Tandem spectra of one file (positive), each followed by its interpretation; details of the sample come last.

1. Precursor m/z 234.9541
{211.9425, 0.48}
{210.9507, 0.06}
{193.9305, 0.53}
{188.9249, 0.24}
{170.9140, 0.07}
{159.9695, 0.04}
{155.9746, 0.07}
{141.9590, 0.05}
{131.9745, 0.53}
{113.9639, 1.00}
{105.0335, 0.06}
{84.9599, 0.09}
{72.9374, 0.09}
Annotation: Likely inorganic or metal-containing ion. Observed at 8.0 min.

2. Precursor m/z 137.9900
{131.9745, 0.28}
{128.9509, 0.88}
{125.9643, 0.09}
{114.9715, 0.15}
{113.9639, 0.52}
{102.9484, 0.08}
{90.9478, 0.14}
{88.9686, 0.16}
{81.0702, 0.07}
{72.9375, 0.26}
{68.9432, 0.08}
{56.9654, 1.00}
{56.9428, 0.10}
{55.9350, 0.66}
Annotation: Likely inorganic or metal-containing ion. Observed at 8.0 min.

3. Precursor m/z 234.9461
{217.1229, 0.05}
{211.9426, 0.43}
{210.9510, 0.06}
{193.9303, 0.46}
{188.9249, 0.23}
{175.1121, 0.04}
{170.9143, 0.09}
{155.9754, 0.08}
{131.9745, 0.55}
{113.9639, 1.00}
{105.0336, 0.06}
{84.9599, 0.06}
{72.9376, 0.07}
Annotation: Likely iron adduct ion: FeC4H7N2O4S+. Observed at 8.0 min.

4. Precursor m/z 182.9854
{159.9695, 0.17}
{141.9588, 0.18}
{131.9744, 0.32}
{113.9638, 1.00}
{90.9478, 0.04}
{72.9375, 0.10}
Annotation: Likely inorganic or metal-containing ion. Observed at 8.0 min.

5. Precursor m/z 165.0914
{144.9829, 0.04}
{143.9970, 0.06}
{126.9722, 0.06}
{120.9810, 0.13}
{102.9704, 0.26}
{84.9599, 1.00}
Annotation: Best ion formula, uncertain: C10H13O2+. The call may need more than this one scan. Much of the strong signal is not assigned to this ion. Observed at 8.1 min.

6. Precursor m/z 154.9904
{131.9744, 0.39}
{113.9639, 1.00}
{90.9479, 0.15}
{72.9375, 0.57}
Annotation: Likely inorganic or metal-containing ion. Observed at 8.1 min.

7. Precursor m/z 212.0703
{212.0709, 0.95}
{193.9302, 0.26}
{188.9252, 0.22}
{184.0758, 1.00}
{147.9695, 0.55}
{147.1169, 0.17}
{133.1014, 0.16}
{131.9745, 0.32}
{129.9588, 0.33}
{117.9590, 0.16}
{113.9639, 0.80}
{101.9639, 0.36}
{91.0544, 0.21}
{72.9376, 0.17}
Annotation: Losses from the precursor: CO to 184.0758. Small ions: 133.1014 C10H13+, 91.0544 C7H7+. Possible markers: 91.0544 (benzyl or tropylium). Observed at 8.1 min.

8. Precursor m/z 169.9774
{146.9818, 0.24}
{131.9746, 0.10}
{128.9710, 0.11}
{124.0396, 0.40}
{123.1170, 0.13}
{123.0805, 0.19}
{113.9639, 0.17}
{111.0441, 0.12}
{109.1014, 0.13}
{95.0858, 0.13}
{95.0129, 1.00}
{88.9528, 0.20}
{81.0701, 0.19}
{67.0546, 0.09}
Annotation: Likely inorganic or metal-containing ion. This scan alone may not settle the call. Observed at 8.1 min.

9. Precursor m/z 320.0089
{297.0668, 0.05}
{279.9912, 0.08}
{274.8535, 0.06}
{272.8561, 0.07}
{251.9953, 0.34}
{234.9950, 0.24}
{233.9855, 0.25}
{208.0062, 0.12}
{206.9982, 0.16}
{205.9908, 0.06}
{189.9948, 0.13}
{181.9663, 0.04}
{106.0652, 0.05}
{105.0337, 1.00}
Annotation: Formula candidates: C12H12Cl2NO5+, score 0.23. Observed at 8.1 min.

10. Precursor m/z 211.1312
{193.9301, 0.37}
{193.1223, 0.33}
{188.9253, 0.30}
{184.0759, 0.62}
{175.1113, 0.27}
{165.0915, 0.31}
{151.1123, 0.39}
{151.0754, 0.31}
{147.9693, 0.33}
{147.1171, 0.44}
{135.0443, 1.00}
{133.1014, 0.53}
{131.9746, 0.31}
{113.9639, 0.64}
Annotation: Losses from the precursor: 2 H2O to 175.1113. Small ions: 147.1171 C11H15+, 133.1014 C10H13+. Observed at 8.1 min.

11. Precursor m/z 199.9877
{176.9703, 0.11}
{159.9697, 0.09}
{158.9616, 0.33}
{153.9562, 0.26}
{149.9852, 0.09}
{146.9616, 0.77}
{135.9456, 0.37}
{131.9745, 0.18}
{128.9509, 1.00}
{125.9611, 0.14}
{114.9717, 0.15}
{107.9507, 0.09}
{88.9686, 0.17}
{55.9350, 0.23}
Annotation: Likely inorganic or metal-containing ion. Observed at 8.1 min.

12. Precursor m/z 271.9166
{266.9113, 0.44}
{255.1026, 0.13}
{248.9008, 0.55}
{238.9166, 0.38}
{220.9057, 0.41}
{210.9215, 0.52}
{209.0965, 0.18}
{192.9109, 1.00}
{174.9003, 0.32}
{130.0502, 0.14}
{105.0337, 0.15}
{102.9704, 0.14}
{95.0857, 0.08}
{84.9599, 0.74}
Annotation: Likely inorganic or metal-containing ion. Observed at 8.1 min.

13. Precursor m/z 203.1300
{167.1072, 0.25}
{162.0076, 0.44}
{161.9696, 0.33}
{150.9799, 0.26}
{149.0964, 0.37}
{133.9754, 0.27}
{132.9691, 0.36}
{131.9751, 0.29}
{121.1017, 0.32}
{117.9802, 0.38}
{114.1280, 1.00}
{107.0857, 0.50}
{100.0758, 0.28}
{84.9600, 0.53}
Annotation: Small ions: 149.0964 C10H13O+, 114.1280 C7H16N+. Observed at 8.1 min.

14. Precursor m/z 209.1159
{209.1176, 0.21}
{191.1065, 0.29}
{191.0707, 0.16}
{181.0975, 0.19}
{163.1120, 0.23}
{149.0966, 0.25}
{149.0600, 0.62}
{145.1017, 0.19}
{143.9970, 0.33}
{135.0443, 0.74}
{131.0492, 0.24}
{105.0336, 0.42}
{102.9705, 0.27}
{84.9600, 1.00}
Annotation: Losses from the precursor: H2O to 191.1065. Small ions: 163.1120 C11H15O+, 149.0966 C10H13O+, 145.1017 C11H13+. Observed at 8.1 min.

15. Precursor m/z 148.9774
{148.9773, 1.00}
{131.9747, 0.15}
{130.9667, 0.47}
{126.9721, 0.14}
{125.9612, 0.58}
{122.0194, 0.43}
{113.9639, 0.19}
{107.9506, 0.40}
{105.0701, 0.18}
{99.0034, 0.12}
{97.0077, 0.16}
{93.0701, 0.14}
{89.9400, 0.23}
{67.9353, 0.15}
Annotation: Likely iron adduct ion: FeC3H6N2Na+. Observed at 8.2 min.

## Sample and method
Sample origin: Homo sapiens
Instrument: Q Exactive
Sample: extract: methanol; clinical group: healthy; material: urine; method: C18 positive ESI, Q Exactive
Title: Amerindians UrbanizationGradient
MassIVE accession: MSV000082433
